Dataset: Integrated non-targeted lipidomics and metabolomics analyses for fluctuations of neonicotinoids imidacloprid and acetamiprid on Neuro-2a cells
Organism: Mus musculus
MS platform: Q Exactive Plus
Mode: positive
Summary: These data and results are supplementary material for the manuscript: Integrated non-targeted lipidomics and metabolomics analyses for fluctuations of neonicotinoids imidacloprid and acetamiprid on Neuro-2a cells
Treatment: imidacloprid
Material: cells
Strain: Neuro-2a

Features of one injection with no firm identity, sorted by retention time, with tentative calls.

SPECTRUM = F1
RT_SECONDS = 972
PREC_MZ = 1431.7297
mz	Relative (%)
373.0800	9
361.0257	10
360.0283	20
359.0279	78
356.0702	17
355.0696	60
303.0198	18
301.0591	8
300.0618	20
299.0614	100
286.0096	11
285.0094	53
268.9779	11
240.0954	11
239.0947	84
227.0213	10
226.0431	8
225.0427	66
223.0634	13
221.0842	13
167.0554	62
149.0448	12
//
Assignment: Likely siloxane background ion. (p = 0.95)

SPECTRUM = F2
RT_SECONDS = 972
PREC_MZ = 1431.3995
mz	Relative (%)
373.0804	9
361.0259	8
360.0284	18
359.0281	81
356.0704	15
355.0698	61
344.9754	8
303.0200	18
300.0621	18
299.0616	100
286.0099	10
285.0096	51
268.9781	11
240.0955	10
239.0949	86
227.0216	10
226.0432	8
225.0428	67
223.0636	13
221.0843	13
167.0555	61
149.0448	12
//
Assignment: Likely siloxane background ion. (p = 0.95)

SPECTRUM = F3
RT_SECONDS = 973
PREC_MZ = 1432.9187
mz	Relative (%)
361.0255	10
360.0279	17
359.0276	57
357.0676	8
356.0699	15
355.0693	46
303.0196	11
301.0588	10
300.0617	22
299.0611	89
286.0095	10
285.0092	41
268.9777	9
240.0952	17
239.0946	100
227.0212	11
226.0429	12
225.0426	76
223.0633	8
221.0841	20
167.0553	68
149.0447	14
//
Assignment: Likely siloxane background ion. (p = 0.95)

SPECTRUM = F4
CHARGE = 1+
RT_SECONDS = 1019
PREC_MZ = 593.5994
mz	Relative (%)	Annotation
338.3412	2
328.3391	2
327.3373	9	C20H43N2O+
311.3139	14
310.3103	100	C20H40NO+
309.3267	22	C20H41N2+
282.2795	2
184.0730	2
164.9206	1
149.0186	6
121.1014	1
109.1014	2
97.1017	1
96.9221	2
95.0862	3
90.9772	2
89.0602	2
85.1018	1
83.0862	2
82.9455	1
81.0705	1
80.9485	3
//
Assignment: Likely CCCCCCCCCCCCCCCCCC(=O)NCCNC(=O)CCCCCCCCCCCCCCCCC or a close isomer (C38H76N2O2, [M+H]+). (p = 0.74).
Structure candidates for C38H76N2O2 [M+H]+, most likely first: CCCCCCCCCCCCCCCCCC(=O)NCCNC(=O)CCCCCCCCCCCCCCCCC: 74% | other: 26%

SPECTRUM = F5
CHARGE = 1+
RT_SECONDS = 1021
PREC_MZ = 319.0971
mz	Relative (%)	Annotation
319.0965	11	precursor
226.0581	12
225.0548	100	C14H9O3+ (loss of C6H6O)
164.9208	2
149.0185	4
137.1325	2
135.1171	2
135.0030	1
123.1171	3
121.1014	2
109.1016	6
97.1017	2
95.0861	7
93.0704	2
90.9771	3
89.0603	2
83.0861	2
82.9455	2
81.0705	6
80.9485	4
69.0707	1
67.0550	2
//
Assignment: Tentatively Phenolphthalein, O=C1OC(c2ccc(O)cc2)(c2ccc(O)cc2)c2ccccc21 (C20H14O4, [M+H]+). (p = 0.56).
Structure candidates for C20H14O4 [M+H]+, most likely first: Phenolphthalein, O=C1OC(c2ccc(O)cc2)(c2ccc(O)cc2)c2ccccc21: 56% | 3,3-bis(3-hydroxyphenyl)-2-benzofuran-1-one, O=C1OC(c2cccc(O)c2)(c2cccc(O)c2)c2ccccc21: 4% | O=C1C=CC(=C(c2ccc(O)cc2)c2ccccc2C(=O)O)C=C1: 3% | other: 37%

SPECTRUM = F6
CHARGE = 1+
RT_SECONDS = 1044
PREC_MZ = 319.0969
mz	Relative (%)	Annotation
319.0970	11	precursor
226.0580	12
225.0548	100	C14H9O3+ (loss of C6H6O)
149.0187	3
137.1326	2
135.1171	2
135.0028	1
123.1173	3
121.1015	2
109.1017	5
107.9672	1
107.0859	1
96.9225	2
95.0861	7
90.9773	3
89.0605	2
82.9456	1
81.0705	5
80.9485	4
69.0707	1
67.0551	2
62.9826	1
//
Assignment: Tentatively Phenolphthalein, O=C1OC(c2ccc(O)cc2)(c2ccc(O)cc2)c2ccccc21 (C20H14O4, [M+H]+). (p = 0.56).
Structure candidates for C20H14O4 [M+H]+, most likely first: Phenolphthalein, O=C1OC(c2ccc(O)cc2)(c2ccc(O)cc2)c2ccccc21: 56% | 3,3-bis(3-hydroxyphenyl)-2-benzofuran-1-one, O=C1OC(c2cccc(O)c2)(c2cccc(O)c2)c2ccccc21: 4% | O=C1C=CC(=C(c2ccc(O)cc2)c2ccccc2C(=O)O)C=C1: 3% | other: 37%

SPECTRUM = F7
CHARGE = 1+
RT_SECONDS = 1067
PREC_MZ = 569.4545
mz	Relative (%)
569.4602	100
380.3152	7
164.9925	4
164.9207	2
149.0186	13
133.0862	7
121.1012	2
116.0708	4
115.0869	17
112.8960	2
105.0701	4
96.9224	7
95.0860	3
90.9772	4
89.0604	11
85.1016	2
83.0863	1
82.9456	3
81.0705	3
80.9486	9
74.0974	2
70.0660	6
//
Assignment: By mass alone: 121.1012 C9H13+, 116.0708 C5H10NO2+, 115.0869 C5H11N2O+, 105.0701 C8H9+, 95.0860 C7H11+, 89.0604 C4H9O2+, 85.1016 C6H13+, 83.0863 C6H11+, 81.0705 C6H9+, 74.0974 C4H12N+, 70.0660 C4H8N+. Commonly read as 89.0604 (polyethylene glycol unit), 70.0660 (proline immonium), though other structures fit.

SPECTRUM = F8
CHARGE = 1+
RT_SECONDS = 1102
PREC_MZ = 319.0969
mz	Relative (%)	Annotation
319.0969	13	precursor
226.0582	12
225.0549	100	C14H9O3+ (loss of C6H6O)
151.1479	1
149.0186	4
135.1171	2
135.0030	2
123.1171	3
121.1015	2
109.1017	5
107.9672	1
97.1017	2
96.9223	1
95.0861	7
93.0703	1
90.9773	3
89.0602	2
83.0862	1
82.9456	2
81.0707	5
80.9486	5
67.0551	2
//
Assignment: Likely Phenolphthalein, O=C1OC(c2ccc(O)cc2)(c2ccc(O)cc2)c2ccccc21 or a close isomer (C20H14O4, [M+H]+). (p = 0.77).
Structure candidates for C20H14O4 [M+H]+, most likely first: Phenolphthalein, O=C1OC(c2ccc(O)cc2)(c2ccc(O)cc2)c2ccccc21: 33% | 3,3-bis(3-hydroxyphenyl)-2-benzofuran-1-one, O=C1OC(c2cccc(O)c2)(c2cccc(O)c2)c2ccccc21: 4% | O=C1C=CC(=C(c2ccc(O)cc2)c2ccccc2C(=O)O)C=C1: 3% | other: 60%

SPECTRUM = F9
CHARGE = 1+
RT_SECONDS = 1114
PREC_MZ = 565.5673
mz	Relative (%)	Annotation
328.3404	2
327.3369	11	C20H43N2O+
311.3138	14
310.3100	94	C20H40NO+
309.3262	23	C20H41N2+
300.3082	2
299.3061	13	C18H39N2O+
283.2826	13
282.2789	100	C18H36NO+
281.2953	25	C18H37N2+
149.0186	5
133.0862	5
109.1020	2
105.0701	2
97.1019	2
96.9226	2
95.0863	3
90.9772	3
89.0603	11
83.0864	2
81.0708	2
80.9484	3
//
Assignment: Likely N-[2-(hexadecanoylamino)ethyl]octadecanamide, CCCCCCCCCCCCCCCCCC(=O)NCCNC(=O)CCCCCCCCCCCCCCC or a close isomer (C36H72N2O2, [M+H]+). (p = 0.73).
Structure candidates for C36H72N2O2 [M+H]+, most likely first: N-[2-(hexadecanoylamino)ethyl]octadecanamide, CCCCCCCCCCCCCCCCCC(=O)NCCNC(=O)CCCCCCCCCCCCCCC: 73% | other: 27%

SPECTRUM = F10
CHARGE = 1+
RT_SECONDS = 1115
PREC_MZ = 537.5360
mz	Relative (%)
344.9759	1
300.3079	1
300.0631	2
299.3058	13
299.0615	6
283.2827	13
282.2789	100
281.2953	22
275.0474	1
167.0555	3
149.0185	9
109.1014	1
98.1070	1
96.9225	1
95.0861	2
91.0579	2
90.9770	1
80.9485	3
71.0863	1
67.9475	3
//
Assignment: Tentative formulas, best first: C34H69N2O2+ (48% of fragment height).

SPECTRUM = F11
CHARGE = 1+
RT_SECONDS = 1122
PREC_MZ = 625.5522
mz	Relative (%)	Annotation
380.3157	2
369.3119	3
352.2885	5
351.3005	8	C21H39N2O2+
334.2933	2
333.2900	6	C21H37N2O+
237.2215	3
226.9510	3
159.0765	3
149.0187	6
133.0974	3
116.0903	7
116.0710	10	C5H10NO2+
115.0869	100	C5H11N2O+
97.1017	3
96.9223	2
95.0862	4
90.9771	2
83.0860	3
81.0705	3
80.9484	4
70.0659	23	C4H8N+
//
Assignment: Tentatively CCCCCCCCCCCCCCCC(=O)OC(CCCCCCCCCCCCC)CC(=O)NC(CCCN)C(=O)O or a related isomer (C37H72N2O5, [M+H]+). (p = 0.52).
Structure candidates for C37H72N2O5 [M+H]+, most likely first: CCCCCCCCCCCCCCCC(=O)OC(CCCCCCCCCCCCC)CC(=O)NC(CCCN)C(=O)O: 42% | CCCCCCCCCCCCCCCC(=O)OC(CCCCCCCC)CCCCCCC(=O)NC(CCCN)C(=O)O: 4% | other: 54%

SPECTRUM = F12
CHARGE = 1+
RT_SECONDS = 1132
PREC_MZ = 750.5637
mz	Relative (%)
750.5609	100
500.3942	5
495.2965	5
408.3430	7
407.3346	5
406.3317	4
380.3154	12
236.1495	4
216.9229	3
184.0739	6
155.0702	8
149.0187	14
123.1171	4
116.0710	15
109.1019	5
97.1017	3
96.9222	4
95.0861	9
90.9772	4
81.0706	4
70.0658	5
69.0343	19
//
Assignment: By mass alone: 116.0710 C5H10NO2+, 109.1019 C8H13+, 97.1017 C7H13+, 95.0861 C7H11+, 81.0706 C6H9+, 70.0658 C4H8N+, 69.0343 C4H5O+. Commonly read as 70.0658 (proline immonium), though other structures fit.

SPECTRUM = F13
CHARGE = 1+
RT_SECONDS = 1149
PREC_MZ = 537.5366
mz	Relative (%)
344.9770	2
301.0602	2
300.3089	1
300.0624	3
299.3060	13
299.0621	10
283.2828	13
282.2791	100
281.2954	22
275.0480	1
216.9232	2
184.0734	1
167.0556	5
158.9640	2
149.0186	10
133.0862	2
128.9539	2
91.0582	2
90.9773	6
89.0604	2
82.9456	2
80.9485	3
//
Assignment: Tentative formulas, best first: C34H69N2O2+ (39% of fragment height).

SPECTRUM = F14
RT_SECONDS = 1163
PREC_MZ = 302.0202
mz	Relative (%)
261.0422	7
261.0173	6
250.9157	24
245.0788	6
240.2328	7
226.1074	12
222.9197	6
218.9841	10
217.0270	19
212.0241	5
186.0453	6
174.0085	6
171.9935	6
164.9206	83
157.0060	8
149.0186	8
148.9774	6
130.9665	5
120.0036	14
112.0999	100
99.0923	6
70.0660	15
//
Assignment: By mass alone: 99.0923 C5H11N2+, 70.0660 C4H8N+.

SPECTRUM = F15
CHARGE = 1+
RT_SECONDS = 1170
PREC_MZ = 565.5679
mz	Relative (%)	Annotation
327.3375	10	C20H43N2O+
311.3136	14
310.3101	97	C20H40NO+
309.3264	21	C20H41N2+
299.3059	10	C18H39N2O+
294.8770	4
292.9385	2
283.2829	12
282.2789	100	C18H36NO+
281.2952	21	C18H37N2+
246.9458	3
226.9517	13
184.0730	1
178.9579	1
164.9205	4
158.9642	12
133.0861	11
106.9509	1
90.9772	19
89.0603	21
87.0446	2
80.9485	3
//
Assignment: Likely N-[2-(hexadecanoylamino)ethyl]octadecanamide, CCCCCCCCCCCCCCCCCC(=O)NCCNC(=O)CCCCCCCCCCCCCCC or a close isomer (C36H72N2O2, [M+H]+). (p = 0.72).
Structure candidates for C36H72N2O2 [M+H]+, most likely first: N-[2-(hexadecanoylamino)ethyl]octadecanamide, CCCCCCCCCCCCCCCCCC(=O)NCCNC(=O)CCCCCCCCCCCCCCC: 72% | other: 28%

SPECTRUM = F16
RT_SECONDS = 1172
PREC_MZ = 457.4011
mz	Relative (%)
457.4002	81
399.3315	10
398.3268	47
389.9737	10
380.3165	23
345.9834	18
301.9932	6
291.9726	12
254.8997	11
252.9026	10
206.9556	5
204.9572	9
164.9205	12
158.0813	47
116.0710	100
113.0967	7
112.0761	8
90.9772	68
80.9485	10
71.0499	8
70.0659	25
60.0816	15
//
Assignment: By mass alone: 116.0710 C5H10NO2+, 113.0967 C7H13O+, 112.0761 C6H10NO+, 71.0499 C4H7O+, 70.0659 C4H8N+, 60.0816 C3H10N+. Commonly read as 70.0659 (proline immonium), though other structures fit.

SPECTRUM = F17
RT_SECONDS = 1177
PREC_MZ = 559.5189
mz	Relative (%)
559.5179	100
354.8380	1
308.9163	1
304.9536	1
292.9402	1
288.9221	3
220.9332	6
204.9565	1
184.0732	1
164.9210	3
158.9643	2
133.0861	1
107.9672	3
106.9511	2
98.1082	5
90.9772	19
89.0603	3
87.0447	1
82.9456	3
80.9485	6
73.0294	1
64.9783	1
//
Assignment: Likely inorganic or metal-containing ion. (p = 0.65)

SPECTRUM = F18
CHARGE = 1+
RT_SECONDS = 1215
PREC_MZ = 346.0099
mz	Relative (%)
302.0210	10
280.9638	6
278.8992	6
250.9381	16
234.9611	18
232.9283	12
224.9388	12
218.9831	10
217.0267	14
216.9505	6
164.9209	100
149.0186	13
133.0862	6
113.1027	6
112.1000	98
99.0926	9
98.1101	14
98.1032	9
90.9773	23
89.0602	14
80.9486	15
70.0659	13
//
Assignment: By mass alone: 99.0926 C5H11N2+, 89.0602 C4H9O2+, 70.0659 C4H8N+.

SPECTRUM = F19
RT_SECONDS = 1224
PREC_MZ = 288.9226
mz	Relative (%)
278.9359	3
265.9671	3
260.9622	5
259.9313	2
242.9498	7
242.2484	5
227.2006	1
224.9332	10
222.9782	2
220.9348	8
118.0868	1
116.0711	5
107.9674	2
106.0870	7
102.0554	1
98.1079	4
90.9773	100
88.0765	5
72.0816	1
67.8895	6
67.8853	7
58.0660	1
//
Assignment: Likely inorganic or metal-containing ion. (p = 0.65)

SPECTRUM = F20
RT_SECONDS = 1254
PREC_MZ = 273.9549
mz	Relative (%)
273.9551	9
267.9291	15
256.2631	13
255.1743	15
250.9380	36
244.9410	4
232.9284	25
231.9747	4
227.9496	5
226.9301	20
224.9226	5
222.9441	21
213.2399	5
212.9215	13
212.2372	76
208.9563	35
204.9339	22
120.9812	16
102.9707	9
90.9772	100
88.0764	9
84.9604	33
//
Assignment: Likely inorganic or metal-containing ion. (p = 0.80)

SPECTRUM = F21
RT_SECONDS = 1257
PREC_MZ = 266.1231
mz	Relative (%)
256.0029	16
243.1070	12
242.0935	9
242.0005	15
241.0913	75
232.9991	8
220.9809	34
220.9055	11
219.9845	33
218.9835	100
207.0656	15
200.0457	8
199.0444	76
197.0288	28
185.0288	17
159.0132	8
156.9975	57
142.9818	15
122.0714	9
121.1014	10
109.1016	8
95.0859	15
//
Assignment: By mass alone: 122.0714 C6H8N3+, 121.1014 C9H13+, 109.1016 C8H13+, 95.0859 C7H11+.

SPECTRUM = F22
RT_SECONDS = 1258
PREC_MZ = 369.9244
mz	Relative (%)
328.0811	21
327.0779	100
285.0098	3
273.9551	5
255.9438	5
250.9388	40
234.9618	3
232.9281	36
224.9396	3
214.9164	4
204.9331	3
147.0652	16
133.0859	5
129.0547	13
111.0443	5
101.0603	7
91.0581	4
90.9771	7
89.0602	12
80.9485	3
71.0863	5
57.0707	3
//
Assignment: By mass alone: 101.0603 C5H9O2+, 89.0602 C4H9O2+.

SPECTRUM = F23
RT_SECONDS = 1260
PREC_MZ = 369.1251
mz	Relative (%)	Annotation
369.1260	3	precursor
328.0811	17
327.0780	100	C18H16O4P+ (loss of C3H6)
274.9067	2
273.9540	5
264.9538	2
255.9444	6
250.9388	35
234.9620	2
233.0360	2
232.9282	32
214.9167	3
204.9331	2
164.9206	2
107.9672	4
90.9772	6
89.0603	2
82.9454	2
80.9485	2
//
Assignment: Likely 2-Isopropylphenyl diphenyl phosphate, CC(C)c1ccccc1OP(=O)(Oc1ccccc1)Oc1ccccc1 or a close isomer (C21H21O4P, [M+H]+). (p = 0.73).
Structure candidates for C21H21O4P [M+H]+, most likely first: 2-Isopropylphenyl diphenyl phosphate, CC(C)c1ccccc1OP(=O)(Oc1ccccc1)Oc1ccccc1: 26% | diphenyl (4-propan-2-ylphenyl) phosphate, CC(C)c1ccc(OP(=O)(Oc2ccccc2)Oc2ccccc2)cc1: 9% | other: 65%
